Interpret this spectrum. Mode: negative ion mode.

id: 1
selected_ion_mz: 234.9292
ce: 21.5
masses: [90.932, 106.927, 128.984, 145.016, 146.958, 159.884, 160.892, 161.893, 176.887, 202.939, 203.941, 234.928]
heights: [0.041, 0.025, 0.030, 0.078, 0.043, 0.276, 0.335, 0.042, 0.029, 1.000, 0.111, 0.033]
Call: Reads as inorganic or metal-containing ion. Retention 2305 s.

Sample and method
Organism: Solanum lycopersicum
Instrument: Thermo Q Exactive Plus Orbitrap
Treatment: control (no waterlogging)
Material: roots
Strain: Moneymaker
Extract: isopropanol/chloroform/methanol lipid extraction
Method: C30 reversed phase, negative mode
Run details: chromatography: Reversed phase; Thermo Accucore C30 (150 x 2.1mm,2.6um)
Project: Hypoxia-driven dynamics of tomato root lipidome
